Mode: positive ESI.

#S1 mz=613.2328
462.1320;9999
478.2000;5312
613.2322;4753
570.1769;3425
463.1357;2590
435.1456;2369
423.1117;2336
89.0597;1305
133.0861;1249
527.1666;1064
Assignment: Ion C33H35FN2NaO7+, likely [M+Na]+ of C33H35FN2O7; structure open. Another ion of the same compound would help confirm this. Elutes at 282 s.
Peaks: 613.2322 C33H35FN2NaO7+ (precursor) | 570.1769 C30H28FN2NaO7+• | 423.1117 C24H17FN2NaO3+

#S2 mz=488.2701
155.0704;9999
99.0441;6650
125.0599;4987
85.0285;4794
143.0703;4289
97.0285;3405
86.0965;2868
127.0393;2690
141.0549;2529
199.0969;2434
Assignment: Ion formula probably C20H42NO12+. Elutes at 96 s.
Peaks: 199.0969 C10H15O4+ | 155.0704 C8H11O3+ | 143.0703 C7H11O3+ | 141.0549 C7H9O3+ | 127.0393 C6H7O3+ | 125.0599 C7H9O2+ | 99.0441 C5H7O2+ | 97.0285 C5H5O2+ | 85.0285 C4H5O2+

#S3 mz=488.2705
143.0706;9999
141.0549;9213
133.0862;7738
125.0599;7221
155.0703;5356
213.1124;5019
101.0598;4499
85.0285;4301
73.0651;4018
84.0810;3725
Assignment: Ion formula probably C20H42NO12+. Elutes at 75 s.
Peaks: 213.1124 C11H17O4+ | 155.0703 C8H11O3+ | 143.0706 C7H11O3+ | 141.0549 C7H9O3+ | 133.0862 C6H13O3+ | 125.0599 C7H9O2+ | 101.0598 C5H9O2+ | 85.0285 C4H5O2+ | 73.0651 C4H9O+

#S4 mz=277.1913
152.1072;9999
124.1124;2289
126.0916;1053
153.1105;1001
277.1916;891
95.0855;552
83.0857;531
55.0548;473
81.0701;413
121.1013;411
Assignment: Ion formula probably C16H25N2O2+. Elutes at 242 s.
Peaks: 277.1916 C16H25N2O2+ (precursor) | 152.1072 C9H14NO+ | 126.0916 C7H12NO+ | 124.1124 C8H14N+ | 121.1013 C9H13+ | 95.0855 C7H11+ | 83.0857 C6H11+ | 81.0701 C6H9+ | 55.0548 C4H7+

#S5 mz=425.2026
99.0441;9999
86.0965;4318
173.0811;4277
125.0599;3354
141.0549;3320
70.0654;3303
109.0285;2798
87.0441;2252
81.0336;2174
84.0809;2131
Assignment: Ion formula probably C17H30N4NaO7+. Another ion of the same compound would help confirm this. Elutes at 131 s.
Peaks: 173.0811 C8H13O4+ | 141.0549 C7H9O3+ | 125.0599 C7H9O2+ | 109.0285 C6H5O2+ | 99.0441 C5H7O2+ | 87.0441 C4H7O2+ | 86.0965 C5H12N+ | 84.0809 C5H10N+ | 81.0336 C5H5O+ | 70.0654 C4H8N+

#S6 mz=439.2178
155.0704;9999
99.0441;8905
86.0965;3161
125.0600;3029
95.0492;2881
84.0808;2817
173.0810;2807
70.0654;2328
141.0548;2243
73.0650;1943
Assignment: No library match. Formula: undetermined. Low-mass fragments fit 173.0810 C8H13O4+, 155.0704 C8H11O3+, 141.0548 C7H9O3+, 125.0600 C7H9O2+, 99.0441 C5H7O2+, 95.0492 C6H7O+, 86.0965 C5H12N+, 84.0808 C5H10N+, 73.0650 C4H9O+, 70.0654 C4H8N+. Often a marker: 86.0965 (leucine or isoleucine immonium), 84.0808 (lysine or pipecolate immonium), 70.0654 (proline immonium); isomers are possible. Elutes at 143 s.

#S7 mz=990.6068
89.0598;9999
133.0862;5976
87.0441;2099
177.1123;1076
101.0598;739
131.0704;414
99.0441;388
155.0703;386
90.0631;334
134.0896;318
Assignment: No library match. Formula: undetermined. Low-mass fragments fit 133.0862 C6H13O3+, 101.0598 C5H9O2+, 89.0598 C4H9O2+, 87.0441 C4H7O2+. Often a marker: 133.0862 (polyethylene glycol unit), 89.0598 (polyethylene glycol unit); isomers are possible. Elutes at 183 s.

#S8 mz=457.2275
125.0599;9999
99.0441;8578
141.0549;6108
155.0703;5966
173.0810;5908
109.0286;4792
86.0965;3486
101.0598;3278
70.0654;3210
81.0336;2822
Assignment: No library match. Formula: undetermined. Low-mass fragments fit 173.0810 C8H13O4+, 155.0703 C8H11O3+, 141.0549 C7H9O3+, 125.0599 C7H9O2+, 109.0286 C6H5O2+, 101.0598 C5H9O2+, 99.0441 C5H7O2+, 86.0965 C5H12N+, 81.0336 C5H5O+, 70.0654 C4H8N+. Often a marker: 86.0965 (leucine or isoleucine immonium), 70.0654 (proline immonium); isomers are possible. Elutes at 143 s.

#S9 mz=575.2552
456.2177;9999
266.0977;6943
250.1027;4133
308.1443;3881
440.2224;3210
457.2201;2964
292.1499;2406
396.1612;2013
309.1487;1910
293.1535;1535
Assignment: [M+H]+ of C33H35FN2O6; a weak lead is CC(C)c1c(C(=O)N(O)c2ccccc2)c(-c2ccccc2)c(-c2ccc(F)cc2)n1CCC(O)CC(O)CC(=O)O or something close to it. Likely class: Pyrroles. Elutes at 257 s.
Peaks: 293.1535 C20H21O2+ | 292.1499 C20H19FN+ | 250.1027 C17H13FN+

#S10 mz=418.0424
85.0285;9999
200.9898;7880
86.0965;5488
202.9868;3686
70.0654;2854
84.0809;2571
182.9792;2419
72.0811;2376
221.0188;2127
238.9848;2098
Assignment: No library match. Formula: undetermined. Low-mass fragments fit 86.0965 C5H12N+, 85.0285 C4H5O2+, 84.0809 C5H10N+, 72.0811 C4H10N+, 70.0654 C4H8N+. Often a marker: 86.0965 (leucine or isoleucine immonium), 84.0809 (lysine or pipecolate immonium), 70.0654 (proline immonium); isomers are possible. Elutes at 145 s.

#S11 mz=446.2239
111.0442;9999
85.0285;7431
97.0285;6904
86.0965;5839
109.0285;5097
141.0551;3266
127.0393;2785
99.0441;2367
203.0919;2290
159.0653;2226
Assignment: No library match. Tentative formulas, best first: C17H36NO12+ 0.54. Assuming C17H36NO12+: fragments: 203.0919 C9H15O5+, 159.0653 C7H11O4+, 141.0551 C7H9O3+, 127.0393 C6H7O3+, 111.0442 C6H7O2+, 109.0285 C6H5O2+, 99.0441 C5H7O2+, 97.0285 C5H5O2+, 85.0285 C4H5O2+. Elutes at 104 s.

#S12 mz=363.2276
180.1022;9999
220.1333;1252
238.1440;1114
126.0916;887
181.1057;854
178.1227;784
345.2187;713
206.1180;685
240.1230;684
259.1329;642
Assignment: Ion C20H31N2O4+, likely [M+H]+ of C20H30N2O4; structure open. A better scan would help confirm this. Elutes at 219 s.
Peaks: 345.2187 C20H29N2O3+ (loss of H2O) | 259.1329 C16H19O3+ | 240.1230 C12H18NO4+ | 238.1440 C13H20NO3+ | 220.1333 C13H18NO2+ | 206.1180 C12H16NO2+ | 180.1022 C10H14NO2+ | 178.1227 C11H16NO+ | 126.0916 C7H12NO+

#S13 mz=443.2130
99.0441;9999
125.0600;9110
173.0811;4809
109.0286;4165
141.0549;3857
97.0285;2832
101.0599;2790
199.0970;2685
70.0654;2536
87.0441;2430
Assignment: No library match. Tentative formulas, best first: C19H31N4O8+ 0.18. Low-mass fragments fit 173.0811 C8H13O4+, 141.0549 C7H9O3+, 125.0600 C7H9O2+, 109.0286 C6H5O2+, 101.0599 C5H9O2+, 99.0441 C5H7O2+, 97.0285 C5H5O2+, 87.0441 C4H7O2+, 70.0654 C4H8N+. Often a marker: 70.0654 (proline immonium); isomers are possible. Elutes at 131 s.

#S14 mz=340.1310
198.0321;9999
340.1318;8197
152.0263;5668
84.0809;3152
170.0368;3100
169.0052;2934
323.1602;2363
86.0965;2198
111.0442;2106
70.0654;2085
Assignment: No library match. Tentative formulas, best first: C16H23NO5P+ 0.38. Low-mass fragments fit 111.0442 C6H7O2+, 86.0965 C5H12N+, 84.0809 C5H10N+, 70.0654 C4H8N+. Often a marker: 86.0965 (leucine or isoleucine immonium), 84.0809 (lysine or pipecolate immonium), 70.0654 (proline immonium); isomers are possible. Elutes at 130 s.

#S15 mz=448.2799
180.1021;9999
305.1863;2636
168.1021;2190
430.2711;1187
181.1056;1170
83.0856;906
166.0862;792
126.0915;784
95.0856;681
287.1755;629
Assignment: Ion formula probably C24H38N3O5+. Elutes at 225 s.
Peaks: 430.2711 C24H36N3O4+ (loss of H2O) | 305.1863 C17H25N2O3+ | 287.1755 C17H23N2O2+ | 180.1021 C10H14NO2+ | 168.1021 C9H14NO2+ | 166.0862 C9H12NO2+ | 126.0915 C7H12NO+ | 95.0856 C7H11+ | 83.0856 C6H11+

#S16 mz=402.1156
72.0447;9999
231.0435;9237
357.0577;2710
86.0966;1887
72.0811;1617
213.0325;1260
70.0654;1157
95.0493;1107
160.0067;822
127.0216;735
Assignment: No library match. Tentative formulas, best first: C16H24N3O5S2+ 0.47. Neutral losses: C2H7N to 357.0577. Low-mass fragments fit 95.0493 C6H7O+, 86.0966 C5H12N+, 72.0811 C4H10N+, 72.0447 C3H6NO+, 70.0654 C4H8N+. Often a marker: 86.0966 (leucine or isoleucine immonium); isomers are possible. Elutes at 89 s.

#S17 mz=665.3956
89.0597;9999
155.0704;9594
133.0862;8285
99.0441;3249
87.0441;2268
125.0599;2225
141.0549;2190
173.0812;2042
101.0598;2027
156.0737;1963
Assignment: Ion formula probably C29H61O16+. Another ion of the same compound would help confirm this. Elutes at 166 s.
Peaks: 173.0812 C8H13O4+ | 155.0704 C8H11O3+ | 141.0549 C7H9O3+ | 133.0862 C6H13O3+ | 125.0599 C7H9O2+ | 101.0598 C5H9O2+ | 99.0441 C5H7O2+ | 89.0597 C4H9O2+ | 87.0441 C4H7O2+

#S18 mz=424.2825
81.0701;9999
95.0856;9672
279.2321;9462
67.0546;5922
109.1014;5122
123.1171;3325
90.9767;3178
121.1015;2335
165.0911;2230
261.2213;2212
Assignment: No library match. Tentative formulas, best first: C20H43NO6P+ 0.66. The first would be C20H42NO6P as [M+H]+. Assuming C20H43NO6P+: main product ions: 279.2321 C18H31O2+, 261.2213 C18H29O+, 165.0911 C10H13O2+, 123.1171 C9H15+, 121.1015 C9H13+, 109.1014 C8H13+, 95.0856 C7H11+, 81.0701 C6H9+, 67.0546 C5H7+. Elutes at 320 s.

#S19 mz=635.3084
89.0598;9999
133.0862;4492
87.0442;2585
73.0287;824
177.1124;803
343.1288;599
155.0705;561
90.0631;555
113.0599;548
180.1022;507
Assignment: Ion C34H43N4O8+, likely [M+H]+ of C34H42N4O8; structure open. Likely class: Tetrapyrroles and derivatives. A better scan would help confirm this. Elutes at 201 s.
Peaks: 343.1288 C18H19N2O5+ | 180.1022 C10H14NO2+ | 155.0705 C8H11O3+ | 113.0599 C6H9O2+ | 87.0442 C4H7O2+ | 73.0287 C3H5O2+

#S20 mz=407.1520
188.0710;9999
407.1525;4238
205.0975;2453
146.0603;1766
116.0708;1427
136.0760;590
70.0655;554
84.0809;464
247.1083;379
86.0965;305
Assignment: Ion formula C15H28NaO11+; adduct and structure open. Another ion of the same compound would help confirm this. Some main peaks are unassigned, so the spectrum may be mixed. Elutes at 61 s.

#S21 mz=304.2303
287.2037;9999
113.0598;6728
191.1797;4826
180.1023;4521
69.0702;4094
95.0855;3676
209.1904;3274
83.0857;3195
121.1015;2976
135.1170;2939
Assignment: Ion formula probably C16H34NO2S+. Elutes at 273 s.
Peaks: 287.2037 C16H31O2S+ (loss of NH3) | 209.1904 C14H25O+ (loss of C2H9NOS) | 191.1797 C14H23+ | 135.1170 C10H15+ | 121.1015 C9H13+ | 113.0598 C6H9O2+ | 95.0855 C7H11+ | 83.0857 C6H11+ | 69.0702 C5H9+

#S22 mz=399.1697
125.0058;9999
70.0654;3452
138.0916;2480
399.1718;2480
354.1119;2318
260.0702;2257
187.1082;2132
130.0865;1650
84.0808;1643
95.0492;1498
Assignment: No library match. Tentative formulas, best first: C17H27N4O5S+ 0.37. Neutral losses: C2H7N to 354.1119. Low-mass fragments fit 138.0916 C8H12NO+, 130.0865 C6H12NO2+, 95.0492 C6H7O+, 84.0808 C5H10N+, 70.0654 C4H8N+. Often a marker: 84.0808 (lysine or pipecolate immonium), 70.0654 (proline immonium); isomers are possible. Elutes at 80 s.

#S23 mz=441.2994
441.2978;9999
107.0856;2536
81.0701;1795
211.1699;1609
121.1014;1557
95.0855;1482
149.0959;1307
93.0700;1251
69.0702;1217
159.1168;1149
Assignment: Ion formula probably C28H41O4+. Elutes at 275 s.
Peaks: 441.2978 C28H41O4+ (precursor) | 211.1699 C13H23O2+ | 159.1168 C12H15+ | 149.0959 C10H13O+ | 121.1014 C9H13+ | 107.0856 C8H11+ | 95.0855 C7H11+ | 93.0700 C7H9+ | 81.0701 C6H9+ | 69.0702 C5H9+

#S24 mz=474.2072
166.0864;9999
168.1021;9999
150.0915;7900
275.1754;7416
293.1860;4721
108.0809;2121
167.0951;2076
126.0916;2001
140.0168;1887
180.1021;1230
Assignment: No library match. Formula: undetermined. Low-mass fragments fit 150.0915 C9H12NO+, 126.0916 C7H12NO+, 108.0809 C7H10N+. Elutes at 217 s.

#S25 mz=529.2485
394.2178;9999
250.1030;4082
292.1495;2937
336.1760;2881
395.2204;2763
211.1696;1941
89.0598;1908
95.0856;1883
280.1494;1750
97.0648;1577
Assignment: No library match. Formula: undetermined. Low-mass fragments fit 97.0648 C6H9O+, 95.0856 C7H11+, 89.0598 C4H9O2+. Often a marker: 89.0598 (polyethylene glycol unit); isomers are possible. Elutes at 276 s.

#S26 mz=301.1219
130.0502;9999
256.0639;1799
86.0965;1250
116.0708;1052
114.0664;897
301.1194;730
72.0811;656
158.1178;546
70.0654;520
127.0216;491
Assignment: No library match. Tentative formulas, best first: C13H21N2O4S+ 0.36. Neutral losses: C2H7N to 256.0639. Low-mass fragments fit 158.1178 C8H16NO2+, 130.0502 C5H8NO3+, 116.0708 C5H10NO2+, 114.0664 C4H8N3O+, 86.0965 C5H12N+, 72.0811 C4H10N+, 70.0654 C4H8N+. Elutes at 92 s.

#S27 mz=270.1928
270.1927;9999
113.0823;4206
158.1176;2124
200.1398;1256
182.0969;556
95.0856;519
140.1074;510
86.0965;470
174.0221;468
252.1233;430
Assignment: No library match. Tentative formulas, best first: C12H24N5O2+ 0.27. Low-mass fragments fit 113.0823 C4H9N4+, 95.0856 C7H11+, 86.0965 C5H12N+. Elutes at 144 s.

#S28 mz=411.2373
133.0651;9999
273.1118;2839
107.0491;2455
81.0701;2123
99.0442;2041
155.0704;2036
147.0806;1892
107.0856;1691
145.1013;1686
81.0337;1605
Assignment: Ion formula probably C22H35O7+. Elutes at 231 s.
Possible structures for C22H34O7 [M+H]+ (probability): Forskolin, C=CC1(C)CC(=O)C2(O)C(C)(O1)C(OC(C)=O)C(O)C1C(C)(C)CCC(O)C12C: 26% | not listed: 74%
Peaks: 155.0704 C8H11O3+ | 147.0806 C10H11O+ | 145.1013 C11H13+ | 133.0651 C9H9O+ | 107.0856 C8H11+ | 107.0491 C7H7O+ | 99.0442 C5H7O2+ | 81.0701 C6H9+ | 81.0337 C5H5O+

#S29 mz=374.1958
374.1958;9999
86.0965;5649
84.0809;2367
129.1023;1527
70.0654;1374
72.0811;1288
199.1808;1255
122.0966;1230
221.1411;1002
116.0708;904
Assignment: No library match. Formula: undetermined. Low-mass fragments fit 129.1023 C6H13N2O+, 122.0966 C8H12N+, 116.0708 C5H10NO2+, 86.0965 C5H12N+, 84.0809 C5H10N+, 72.0811 C4H10N+, 70.0654 C4H8N+. Often a marker: 86.0965 (leucine or isoleucine immonium), 84.0809 (lysine or pipecolate immonium), 70.0654 (proline immonium); isomers are possible. Elutes at 121 s.

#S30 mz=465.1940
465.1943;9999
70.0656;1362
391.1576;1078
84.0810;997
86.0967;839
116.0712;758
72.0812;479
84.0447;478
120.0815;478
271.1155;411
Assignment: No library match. Formula: undetermined. Low-mass fragments fit 120.0815 C8H10N+, 116.0712 C5H10NO2+, 86.0967 C5H12N+, 84.0810 C5H10N+, 84.0447 C4H6NO+, 72.0812 C4H10N+, 70.0656 C4H8N+. Often a marker: 120.0815 (phenylalanine immonium), 86.0967 (leucine or isoleucine immonium), 84.0810 (lysine or pipecolate immonium); isomers are possible. Elutes at 72 s.

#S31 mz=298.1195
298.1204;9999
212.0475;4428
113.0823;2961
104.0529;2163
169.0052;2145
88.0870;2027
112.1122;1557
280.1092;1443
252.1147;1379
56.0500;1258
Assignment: Ion formula probably C15H21ClNO3+. A better scan would help confirm this. Elutes at 144 s.
Peaks: 298.1204 C15H21ClNO3+ (precursor) | 280.1092 C15H19ClNO2+ (loss of H2O) | 252.1147 C14H19ClNO+ (loss of CH2O2) | 212.0475 C10H11ClNO2+ (loss of C5H10O) | 169.0052 C8H6ClO2+ | 112.1122 C7H14N+ | 56.0500 C3H6N+

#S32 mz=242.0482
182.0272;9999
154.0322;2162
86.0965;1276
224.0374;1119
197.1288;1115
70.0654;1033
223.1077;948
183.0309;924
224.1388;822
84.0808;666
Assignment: Ion C10H12NO4S+, likely [M+H]+ of C10H11NO4S; structure open. Elutes at 119 s.
Possible structures for C10H11NO4S [M+H]+ (probability): 2-(5-acetamido-2-hydroxyphenyl)sulfanylacetic acid, CC(=O)Nc1ccc(O)c(SCC(=O)O)c1: 50% | not listed: 50%
Peaks: 224.0374 C10H10NO3S+ (loss of H2O) | 182.0272 C8H8NO2S+ (loss of C2H4O2) | 154.0322 C7H8NOS+ (loss of C3H4O3) | 70.0654 C4H8N+

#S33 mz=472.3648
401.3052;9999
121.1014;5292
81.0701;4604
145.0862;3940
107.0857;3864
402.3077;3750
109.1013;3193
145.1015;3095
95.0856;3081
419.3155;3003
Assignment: Ion formula probably C26H50NO6+. Elutes at 231 s.
Peaks: 419.3155 C26H43O4+ (loss of 2 H2O + NH3) | 401.3052 C26H41O3+ (loss of H9NO3) | 145.1015 C11H13+ | 145.0862 C7H13O3+ | 121.1014 C9H13+ | 109.1013 C8H13+ | 107.0857 C8H11+ | 95.0856 C7H11+ | 81.0701 C6H9+

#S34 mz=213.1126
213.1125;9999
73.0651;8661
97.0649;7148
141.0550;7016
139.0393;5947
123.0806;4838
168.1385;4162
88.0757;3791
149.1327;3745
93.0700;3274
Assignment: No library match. Formula: undetermined. Low-mass fragments fit 141.0550 C7H9O3+, 139.0393 C7H7O3+, 123.0806 C8H11O+, 97.0649 C6H9O+, 93.0700 C7H9+, 88.0757 C4H10NO+, 73.0651 C4H9O+. Elutes at 212 s.
